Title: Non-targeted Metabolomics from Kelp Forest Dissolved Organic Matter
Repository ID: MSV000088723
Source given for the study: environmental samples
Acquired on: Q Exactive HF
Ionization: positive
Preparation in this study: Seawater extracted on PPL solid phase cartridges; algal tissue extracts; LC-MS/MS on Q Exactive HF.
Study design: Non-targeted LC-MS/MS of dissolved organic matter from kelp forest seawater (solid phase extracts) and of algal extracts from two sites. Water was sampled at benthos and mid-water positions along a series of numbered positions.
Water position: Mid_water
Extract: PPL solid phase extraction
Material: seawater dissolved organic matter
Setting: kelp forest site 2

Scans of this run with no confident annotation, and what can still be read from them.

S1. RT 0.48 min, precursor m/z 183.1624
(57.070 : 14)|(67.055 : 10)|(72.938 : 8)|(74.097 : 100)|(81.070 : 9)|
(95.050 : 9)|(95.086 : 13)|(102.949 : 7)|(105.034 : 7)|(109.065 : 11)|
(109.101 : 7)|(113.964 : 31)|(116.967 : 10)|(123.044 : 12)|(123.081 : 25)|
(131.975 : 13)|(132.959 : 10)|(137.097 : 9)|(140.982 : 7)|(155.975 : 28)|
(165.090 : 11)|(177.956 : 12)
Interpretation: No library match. No confident formula. Fragments with one fitting formula: 109.101 C8H13+, 74.097 C4H12N+.

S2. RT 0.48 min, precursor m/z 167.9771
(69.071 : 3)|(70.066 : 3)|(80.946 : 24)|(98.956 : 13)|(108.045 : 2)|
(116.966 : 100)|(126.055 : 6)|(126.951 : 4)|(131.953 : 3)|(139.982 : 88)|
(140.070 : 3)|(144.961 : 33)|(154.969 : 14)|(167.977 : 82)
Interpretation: Likely inorganic or metal-containing ion. (p = 0.80)

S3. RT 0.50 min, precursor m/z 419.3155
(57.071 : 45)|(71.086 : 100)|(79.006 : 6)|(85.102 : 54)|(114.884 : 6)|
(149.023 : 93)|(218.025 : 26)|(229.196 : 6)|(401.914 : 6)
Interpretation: C26H43O4+; most likely C26H42O4 as [M+H]+. No structure assigned. (p = 0.96).
Peaks:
- 57.071: C4H9+
- 71.086: C5H11+
- 85.102: C6H13+
- 149.023: C8H5O3+
- 229.196: C17H25+
Structure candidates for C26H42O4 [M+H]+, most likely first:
- Diisononyl phthalate, CC(C)CCCCCCOC(=O)c1ccccc1C(=O)OCCCCCCC(C)C (0.30)
- Bis(3,5,5-trimethylhexyl) phthalate, CC(CCOC(=O)c1ccccc1C(=O)OCCC(C)CC(C)(C)C)CC(C)(C)C (0.05)
- bis(2,4-dimethylheptyl) benzene-1,2-dicarboxylate, CCCC(C)CC(C)COC(=O)c1ccccc1C(=O)OCC(C)CC(C)CCC (0.03)
- other (0.62)

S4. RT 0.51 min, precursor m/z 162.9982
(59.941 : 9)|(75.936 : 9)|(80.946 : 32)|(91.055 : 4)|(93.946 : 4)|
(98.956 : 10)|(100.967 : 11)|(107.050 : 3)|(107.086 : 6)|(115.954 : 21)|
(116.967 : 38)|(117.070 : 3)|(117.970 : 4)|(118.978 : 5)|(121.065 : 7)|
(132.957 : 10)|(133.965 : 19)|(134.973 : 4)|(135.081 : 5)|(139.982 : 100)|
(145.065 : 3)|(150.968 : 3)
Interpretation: Likely inorganic or metal-containing ion. A better scan would help confirm this. (p = 0.78)

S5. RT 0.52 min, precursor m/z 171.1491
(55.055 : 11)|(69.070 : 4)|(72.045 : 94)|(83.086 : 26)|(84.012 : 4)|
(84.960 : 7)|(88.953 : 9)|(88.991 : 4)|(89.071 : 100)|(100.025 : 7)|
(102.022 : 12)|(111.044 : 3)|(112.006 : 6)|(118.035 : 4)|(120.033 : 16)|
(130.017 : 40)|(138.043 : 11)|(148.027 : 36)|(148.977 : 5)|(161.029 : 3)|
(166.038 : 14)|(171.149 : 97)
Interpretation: C9H19N2O+; most likely C9H18N2O as [M+H]+. No structure assigned. (p = 0.79).
Peaks:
- 55.055: C4H7+
- 69.070: C5H9+
- 72.045: C3H6NO+ (C6H13N lost)
- 83.086: C6H11+ (C3H8N2O lost)
- 89.071: C3H9N2O+ (C6H10 lost)
- 171.149: precursor
Structure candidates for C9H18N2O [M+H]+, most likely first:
- 3-Cyclohexyl-1,1-dimethylurea, CN(C)C(=O)NC1CCCCC1 (0.30)
- other (0.70)

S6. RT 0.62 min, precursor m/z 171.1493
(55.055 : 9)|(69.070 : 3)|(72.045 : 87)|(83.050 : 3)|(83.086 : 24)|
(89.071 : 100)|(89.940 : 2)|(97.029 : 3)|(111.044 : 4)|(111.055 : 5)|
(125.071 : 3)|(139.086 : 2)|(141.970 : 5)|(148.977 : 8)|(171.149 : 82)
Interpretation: C9H19N2O+; most likely C9H18N2O as [M+H]+. No structure assigned. (p = 0.89).
Peaks:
- 55.055: C4H7+
- 72.045: C3H6NO+ (C6H13N lost)
- 83.086: C6H11+ (C3H8N2O lost)
- 89.071: C3H9N2O+ (C6H10 lost)
- 171.149: precursor
Structure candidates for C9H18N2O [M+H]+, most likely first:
- 3-Cyclohexyl-1,1-dimethylurea, CN(C)C(=O)NC1CCCCC1 (0.14)
- other (0.86)

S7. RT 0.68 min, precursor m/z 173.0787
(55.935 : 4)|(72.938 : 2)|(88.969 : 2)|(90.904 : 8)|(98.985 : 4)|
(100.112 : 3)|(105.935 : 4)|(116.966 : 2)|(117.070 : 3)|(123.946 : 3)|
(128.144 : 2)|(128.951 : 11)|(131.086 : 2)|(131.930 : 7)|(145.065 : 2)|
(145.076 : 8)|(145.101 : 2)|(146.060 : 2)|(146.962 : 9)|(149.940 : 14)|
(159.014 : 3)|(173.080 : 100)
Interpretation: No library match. No confident formula.

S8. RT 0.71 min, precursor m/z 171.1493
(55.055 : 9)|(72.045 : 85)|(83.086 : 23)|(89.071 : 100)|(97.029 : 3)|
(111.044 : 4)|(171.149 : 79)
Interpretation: C9H19N2O+; most likely C9H18N2O as [M+H]+. No structure assigned. (p = 0.90).
Peaks:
- 55.055: C4H7+
- 72.045: C3H6NO+ (C6H13N lost)
- 83.086: C6H11+ (C3H8N2O lost)
- 89.071: C3H9N2O+ (C6H10 lost)
- 171.149: precursor
Structure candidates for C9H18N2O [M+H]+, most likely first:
- 3-Cyclohexyl-1,1-dimethylurea, CN(C)C(=O)NC1CCCCC1 (0.14)
- other (0.86)

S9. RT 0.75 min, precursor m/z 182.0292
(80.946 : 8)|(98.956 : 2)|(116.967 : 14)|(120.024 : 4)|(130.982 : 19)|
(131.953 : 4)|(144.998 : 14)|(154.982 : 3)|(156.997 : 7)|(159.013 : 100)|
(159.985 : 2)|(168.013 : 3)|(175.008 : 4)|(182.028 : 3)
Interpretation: Likely inorganic or metal-containing ion. A better scan would help confirm this. (p = 0.78)

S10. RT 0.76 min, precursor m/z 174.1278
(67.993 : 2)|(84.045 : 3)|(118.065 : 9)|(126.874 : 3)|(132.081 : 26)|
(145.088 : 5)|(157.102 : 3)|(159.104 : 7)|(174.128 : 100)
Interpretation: Tentatively 2,2,4-Trimethyl-1,2-dihydroquinoline, CC1=CC(C)(C)Nc2ccccc21 or a related isomer (C12H15N, [M+H]+). (p = 0.54).
Peaks:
- 118.065: C8H8N+ (C4H8 lost)
- 132.081: C9H10N+ (C3H6 lost)
- 157.102: C12H13+ (NH3 lost)
- 159.104: C11H13N+•
- 174.128: precursor
Structure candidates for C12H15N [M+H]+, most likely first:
- 2,2,4-Trimethyl-1,2-dihydroquinoline, CC1=CC(C)(C)Nc2ccccc21 (0.32)
- other (0.68)

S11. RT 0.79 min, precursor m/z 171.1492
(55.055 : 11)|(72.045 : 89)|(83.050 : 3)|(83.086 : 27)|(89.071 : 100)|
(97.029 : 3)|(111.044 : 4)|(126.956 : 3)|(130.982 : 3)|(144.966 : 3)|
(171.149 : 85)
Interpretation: C9H19N2O+; most likely C9H18N2O as [M+H]+. No structure assigned. (p = 0.89).
Peaks:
- 55.055: C4H7+
- 72.045: C3H6NO+ (C6H13N lost)
- 83.086: C6H11+ (C3H8N2O lost)
- 89.071: C3H9N2O+ (C6H10 lost)
- 171.149: precursor
Structure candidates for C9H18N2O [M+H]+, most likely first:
- 3-Cyclohexyl-1,1-dimethylurea, CN(C)C(=O)NC1CCCCC1 (0.14)
- other (0.86)

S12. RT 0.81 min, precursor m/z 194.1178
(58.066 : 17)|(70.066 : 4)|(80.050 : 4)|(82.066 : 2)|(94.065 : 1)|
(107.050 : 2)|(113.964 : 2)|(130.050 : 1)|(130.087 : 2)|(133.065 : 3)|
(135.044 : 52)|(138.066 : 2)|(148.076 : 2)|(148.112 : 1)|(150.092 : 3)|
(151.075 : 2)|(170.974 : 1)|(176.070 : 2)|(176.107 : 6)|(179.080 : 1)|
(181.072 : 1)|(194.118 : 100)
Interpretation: [M]+ of C11H16NO2; best candidate, uncertain: (4-carboxyphenyl)methyl-trimethylazanium, C[N+](C)(C)Cc1ccc(C(=O)O)cc1. (p = 0.53).
Peaks:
- 58.066: C3H8N+
- 70.066: C4H8N+
- 80.050: C5H6N+
- 107.050: C7H7O+ (C4H9NO lost)
- 133.065: C9H9O+ (C2H7NO lost)
- 135.044: C8H7O2+ (C3H9N lost)
- 150.092: C9H12NO+ (C2H4O lost)
- 176.107: C11H14NO+ (H2O lost)
- 194.118: precursor
Structure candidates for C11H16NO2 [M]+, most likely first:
- (4-carboxyphenyl)methyl-trimethylazanium, C[N+](C)(C)Cc1ccc(C(=O)O)cc1 (0.53)
- (3-carboxyphenyl)methyl-trimethylazanium, C[N+](C)(C)Cc1cccc(C(=O)O)c1 (0.06)
- other (0.41)

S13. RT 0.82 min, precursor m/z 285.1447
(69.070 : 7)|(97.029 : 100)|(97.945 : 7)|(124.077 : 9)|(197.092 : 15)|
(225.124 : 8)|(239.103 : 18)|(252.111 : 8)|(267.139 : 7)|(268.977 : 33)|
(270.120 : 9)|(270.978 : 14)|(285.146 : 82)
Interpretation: C13H21N2O5+; most likely C13H20N2O5 as [M+H]+. No structure assigned. A better scan would help confirm this. (p = 0.81).
Peaks:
- 69.070: C5H9+
- 97.029: C5H5O2+
- 124.077: C7H10NO+
- 197.092: C9H13N2O3+ (C4H8O2 lost)
- 225.124: C11H17N2O3+ (C2H4O2 lost)
- 239.103: C11H15N2O4+ (C2H6O lost)
- 285.146: precursor
Structure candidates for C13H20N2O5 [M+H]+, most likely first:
- Palythene, CC=CNC1=C(OC)C(=NCC(=O)O)CC(O)(CO)C1 (0.45)
- other (0.55)

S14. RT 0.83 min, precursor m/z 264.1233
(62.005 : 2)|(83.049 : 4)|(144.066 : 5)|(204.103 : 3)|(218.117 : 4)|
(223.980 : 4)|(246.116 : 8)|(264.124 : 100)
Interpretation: C14H18NO4+; most likely C14H17NO4 as [M+H]+. No structure assigned. (p = 0.73).
Peaks:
- 83.049: C5H7O+
- 144.066: C6H10NO3+
- 204.103: C12H14NO2+ (C2H4O2 lost)
- 218.117: C13H16NO2+ (CH2O2 lost)
- 264.124: precursor
Structure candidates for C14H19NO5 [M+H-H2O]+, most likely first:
- CCN1C(=O)C2CCC3C(=O)CC(O)C(O)C3C2C1=O (0.11)
- other (0.89)

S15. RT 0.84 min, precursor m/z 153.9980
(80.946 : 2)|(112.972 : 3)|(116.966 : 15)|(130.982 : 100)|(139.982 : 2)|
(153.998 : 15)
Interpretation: Likely inorganic or metal-containing ion. (p = 0.80)
